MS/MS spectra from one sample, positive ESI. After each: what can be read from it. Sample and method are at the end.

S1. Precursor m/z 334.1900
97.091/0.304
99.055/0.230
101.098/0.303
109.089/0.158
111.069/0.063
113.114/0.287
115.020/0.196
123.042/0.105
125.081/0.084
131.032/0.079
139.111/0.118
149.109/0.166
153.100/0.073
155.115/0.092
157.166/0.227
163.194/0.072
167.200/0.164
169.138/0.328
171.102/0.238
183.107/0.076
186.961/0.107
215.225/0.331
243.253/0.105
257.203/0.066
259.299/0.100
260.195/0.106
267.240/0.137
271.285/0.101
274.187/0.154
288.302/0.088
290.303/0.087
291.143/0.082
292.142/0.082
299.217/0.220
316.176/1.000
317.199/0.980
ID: Low-mass fragments fit 171.102 C9H15O3+, 99.055 C4H7N2O+. No confident formula. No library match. Eluted at 1004 s.

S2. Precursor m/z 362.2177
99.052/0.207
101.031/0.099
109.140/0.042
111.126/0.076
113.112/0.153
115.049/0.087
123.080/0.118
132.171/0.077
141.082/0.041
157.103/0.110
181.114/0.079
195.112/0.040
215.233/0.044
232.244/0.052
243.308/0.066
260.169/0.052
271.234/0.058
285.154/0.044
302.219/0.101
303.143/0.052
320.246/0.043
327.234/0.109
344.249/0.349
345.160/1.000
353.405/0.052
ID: Composition C17H32NO7+; not identified further. A better scan would help confirm this. Eluted at 972 s.

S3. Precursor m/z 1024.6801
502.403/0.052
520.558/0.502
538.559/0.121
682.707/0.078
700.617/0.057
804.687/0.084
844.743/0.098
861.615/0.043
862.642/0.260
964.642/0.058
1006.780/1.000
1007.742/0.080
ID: Best ion formula, uncertain: C52H98NO18+. A better scan would help confirm this. Much of the strong signal is not assigned to this ion. Eluted at 1065 s.

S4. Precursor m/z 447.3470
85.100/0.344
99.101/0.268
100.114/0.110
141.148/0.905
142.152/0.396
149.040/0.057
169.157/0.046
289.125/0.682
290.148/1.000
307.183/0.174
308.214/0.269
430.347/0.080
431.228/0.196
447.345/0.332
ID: Best ion formula, uncertain: C28H47O4+. A better scan would help confirm this. Much of the strong signal is not assigned to this ion. Eluted at 937 s.

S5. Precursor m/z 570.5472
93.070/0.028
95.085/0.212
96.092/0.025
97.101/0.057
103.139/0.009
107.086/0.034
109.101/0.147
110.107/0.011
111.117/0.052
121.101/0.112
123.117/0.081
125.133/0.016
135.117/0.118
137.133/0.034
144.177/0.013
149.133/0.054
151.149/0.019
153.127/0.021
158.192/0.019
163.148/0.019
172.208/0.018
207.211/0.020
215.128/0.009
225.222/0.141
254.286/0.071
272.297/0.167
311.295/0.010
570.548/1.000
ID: Low-mass fragments fit 135.117 C10H15+, 109.101 C8H13+, 95.085 C7H11+. No confident formula. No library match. Eluted at 935 s.

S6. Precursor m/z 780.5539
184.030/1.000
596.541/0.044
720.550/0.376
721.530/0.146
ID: A weak lead: PC 36:5, C44H78NO8P, [M+H]+. Estimated probability 0.68. Eluted at 1022 s.

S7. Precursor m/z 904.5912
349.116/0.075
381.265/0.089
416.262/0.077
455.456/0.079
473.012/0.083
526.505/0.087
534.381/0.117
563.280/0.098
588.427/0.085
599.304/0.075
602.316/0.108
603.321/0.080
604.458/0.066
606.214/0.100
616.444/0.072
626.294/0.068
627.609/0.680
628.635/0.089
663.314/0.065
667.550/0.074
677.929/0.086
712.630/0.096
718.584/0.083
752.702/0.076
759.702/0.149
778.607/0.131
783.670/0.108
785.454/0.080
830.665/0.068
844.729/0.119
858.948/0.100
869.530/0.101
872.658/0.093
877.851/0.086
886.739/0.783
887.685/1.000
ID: Main product ions: 718.584 C40H80NO9+, 627.609 C43H79O2+, 534.381 C31H52NO6+, 381.265 C22H37O5+. Best ion formula, uncertain: C47H87NO13P+. Eluted at 1026 s.

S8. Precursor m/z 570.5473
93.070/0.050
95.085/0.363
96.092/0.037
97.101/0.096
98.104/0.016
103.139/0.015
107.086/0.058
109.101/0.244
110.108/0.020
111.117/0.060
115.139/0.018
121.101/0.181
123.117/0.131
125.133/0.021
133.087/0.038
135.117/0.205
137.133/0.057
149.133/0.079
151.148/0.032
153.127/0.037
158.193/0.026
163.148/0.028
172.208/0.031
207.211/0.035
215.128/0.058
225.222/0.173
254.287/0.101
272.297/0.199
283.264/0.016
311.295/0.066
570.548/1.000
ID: Low-mass fragments fit 135.117 C10H15+, 109.101 C8H13+, 95.085 C7H11+. Tentative formulas, best first: C35H72NO4+, score 0.48. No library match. Eluted at 970 s.

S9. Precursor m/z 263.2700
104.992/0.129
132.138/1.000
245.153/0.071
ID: Best ion formula, uncertain: C14H35N2O2+. Estimated probability 0.74. Eluted at 933 s.

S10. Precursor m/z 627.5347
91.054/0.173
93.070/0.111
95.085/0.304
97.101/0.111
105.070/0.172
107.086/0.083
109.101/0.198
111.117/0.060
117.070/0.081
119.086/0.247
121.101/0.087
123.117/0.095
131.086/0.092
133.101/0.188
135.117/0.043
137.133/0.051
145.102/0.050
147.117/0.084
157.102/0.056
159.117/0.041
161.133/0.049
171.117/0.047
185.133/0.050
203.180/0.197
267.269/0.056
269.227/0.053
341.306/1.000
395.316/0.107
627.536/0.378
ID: Fragments: 341.306 C21H41O3+, 203.180 C15H23+, 133.101 C10H13+, 119.086 C9H11+, 109.101 C8H13+, 95.085 C7H11+. Best ion formula, uncertain: C41H71O4+. Eluted at 1025 s.

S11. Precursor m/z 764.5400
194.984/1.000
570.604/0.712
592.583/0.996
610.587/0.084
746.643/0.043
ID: Best ion formula, uncertain: C40H79NO10P+. Eluted at 961 s.

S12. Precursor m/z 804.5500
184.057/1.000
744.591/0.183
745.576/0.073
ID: Best ion formula, uncertain: C46H79NO8P+. A better scan would help confirm this. Eluted at 980 s.

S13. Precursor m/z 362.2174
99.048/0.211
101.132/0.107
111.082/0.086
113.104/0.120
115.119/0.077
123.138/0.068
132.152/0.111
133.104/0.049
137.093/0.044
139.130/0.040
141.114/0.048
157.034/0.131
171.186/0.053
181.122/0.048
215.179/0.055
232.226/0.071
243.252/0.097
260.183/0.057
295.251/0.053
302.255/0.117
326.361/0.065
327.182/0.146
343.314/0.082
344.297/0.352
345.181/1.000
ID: Mass differences fit H2O + NH3 to 327.182. Composition C17H32NO7+; not identified further. A better scan would help confirm this. Eluted at 932 s.

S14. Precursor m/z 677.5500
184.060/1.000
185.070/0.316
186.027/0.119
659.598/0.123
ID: Likely inorganic or metal-containing ion. A better scan would help confirm this. Estimated probability 0.78. Eluted at 955 s.

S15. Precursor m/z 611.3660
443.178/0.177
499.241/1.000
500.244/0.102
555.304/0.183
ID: Mass differences fit C4H8 to 555.304. Fragment formulas: 555.304 C36H44O3P+, 499.241 C32H36O3P+, 443.178 C28H28O3P+. Best ion formula, uncertain: C40H52O3P+. Class: Benzene and substituted derivatives. Estimated probability 0.66. Eluted at 991 s.
Possible structures for C40H51O3P [M+H]+ (probability): CC(C)(C)c1ccc(OP(Oc2ccc(-c3ccccc3)cc2)Oc2ccc(C(C)(C)C)cc2C(C)(C)C)c(C(C)(C)C)c1 (in silico) 0.10 | other 0.90

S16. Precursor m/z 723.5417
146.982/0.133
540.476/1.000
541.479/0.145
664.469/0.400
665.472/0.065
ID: Mass differences fit C3H9N to 664.469. Assigned ions: 664.469 C36H68NNaO6P+, 146.982 C2H5NaO4P+. A weak lead: SM 34:2;O2, C39H77N2O6P, [M+Na]+. Estimated probability 0.54. Eluted at 978 s.

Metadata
Source: Homo sapiens
Mass spectrometer: LTQ Velos ETD
Study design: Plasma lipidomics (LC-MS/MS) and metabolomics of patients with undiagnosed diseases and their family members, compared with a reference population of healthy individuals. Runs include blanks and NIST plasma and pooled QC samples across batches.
Method: LC-MS/MS lipidomics, positive mode
Material: blood plasma
Project: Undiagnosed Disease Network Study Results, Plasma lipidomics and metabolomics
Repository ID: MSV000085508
